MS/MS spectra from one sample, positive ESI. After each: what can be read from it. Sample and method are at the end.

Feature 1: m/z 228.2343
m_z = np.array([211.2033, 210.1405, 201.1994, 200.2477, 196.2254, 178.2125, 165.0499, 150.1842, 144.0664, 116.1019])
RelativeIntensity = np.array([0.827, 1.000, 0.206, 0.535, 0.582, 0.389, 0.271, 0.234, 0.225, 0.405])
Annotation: Best ion formula, uncertain: C14H30NO+. Some main peaks are unassigned, so the spectrum may be mixed. RT = 1414 s

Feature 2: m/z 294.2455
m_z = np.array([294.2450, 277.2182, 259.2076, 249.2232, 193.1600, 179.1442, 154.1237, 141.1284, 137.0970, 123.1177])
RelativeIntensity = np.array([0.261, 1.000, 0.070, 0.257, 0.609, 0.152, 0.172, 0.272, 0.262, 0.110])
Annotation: Best ion formula, uncertain: C18H32NO2+. (p = 0.81). RT = 1406 s.
Assigned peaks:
  m/z 294.2450 C18H32NO2+ (precursor)
  m/z 277.2182 C18H29O2+
  m/z 259.2076 C18H27O+
  m/z 249.2232 C17H29O+
  m/z 193.1600 C13H21O+
  m/z 179.1442 C12H19O+
  m/z 154.1237 C9H16NO+
  m/z 141.1284 C9H17O+
  m/z 137.0970 C9H13O+
  m/z 123.1177 C9H15+

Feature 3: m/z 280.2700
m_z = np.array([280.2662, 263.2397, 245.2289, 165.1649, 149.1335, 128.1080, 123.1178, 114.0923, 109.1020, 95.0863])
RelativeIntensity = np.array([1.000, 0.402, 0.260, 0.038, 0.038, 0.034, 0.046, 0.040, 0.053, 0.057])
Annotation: Unassigned. RT = 1410 s

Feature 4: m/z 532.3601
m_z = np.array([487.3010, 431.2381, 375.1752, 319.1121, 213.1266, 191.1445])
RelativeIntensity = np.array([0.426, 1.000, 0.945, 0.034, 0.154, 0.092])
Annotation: Losses from the precursor: C2H7N to 487.3010. Candidate ion formulas, none certain: C31H51NO4P+ 0.24. RT = 1391 s

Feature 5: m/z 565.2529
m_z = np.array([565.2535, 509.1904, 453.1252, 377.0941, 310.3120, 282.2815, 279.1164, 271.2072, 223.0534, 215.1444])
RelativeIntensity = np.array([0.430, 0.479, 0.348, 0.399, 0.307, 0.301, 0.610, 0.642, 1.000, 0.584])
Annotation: Best ion formula, uncertain: C29H43O7P2+. (p = 0.55). RT = 1407 s.
Assigned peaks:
  m/z 565.2535 C29H43O7P2+ (precursor)
  m/z 509.1904 C25H35O7P2+
  m/z 453.1252 C21H27O7P2+
  m/z 377.0941 C15H23O7P2+
  m/z 279.1164 C15H20O3P+
  m/z 271.2072 C19H27O+
  m/z 223.0534 C11H12O3P+
  m/z 215.1444 C15H19O+

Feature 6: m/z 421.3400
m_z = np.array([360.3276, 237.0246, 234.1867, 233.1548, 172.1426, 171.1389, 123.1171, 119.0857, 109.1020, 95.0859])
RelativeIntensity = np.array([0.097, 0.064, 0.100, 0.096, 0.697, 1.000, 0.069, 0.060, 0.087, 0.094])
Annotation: Fragments with one fitting formula: 109.1020 C8H13+, 95.0859 C7H11+. RT = 1415 s

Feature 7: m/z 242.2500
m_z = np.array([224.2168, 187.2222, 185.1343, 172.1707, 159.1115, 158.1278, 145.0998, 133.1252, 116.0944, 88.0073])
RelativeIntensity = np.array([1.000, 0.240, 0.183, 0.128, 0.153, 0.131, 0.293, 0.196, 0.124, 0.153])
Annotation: Fragments with one fitting formula: 172.1707 C10H22NO+. RT = 1399 s

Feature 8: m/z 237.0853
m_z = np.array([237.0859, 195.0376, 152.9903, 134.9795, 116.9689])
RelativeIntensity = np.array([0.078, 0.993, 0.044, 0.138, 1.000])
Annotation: Likely calcium adduct ion: CaC8H21O3S+. (p = 0.93). RT = 1399 s

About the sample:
Source: Mus musculus
MS platform: LTQ Orbitrap Velos
Study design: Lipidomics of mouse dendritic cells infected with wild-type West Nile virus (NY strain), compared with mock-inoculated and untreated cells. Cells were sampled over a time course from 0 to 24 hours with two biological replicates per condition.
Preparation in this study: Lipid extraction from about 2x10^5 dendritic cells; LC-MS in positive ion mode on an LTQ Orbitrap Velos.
Time: 12 h
Method: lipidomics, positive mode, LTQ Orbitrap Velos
Material: dendritic cells
Treatment: mock inoculum
Project: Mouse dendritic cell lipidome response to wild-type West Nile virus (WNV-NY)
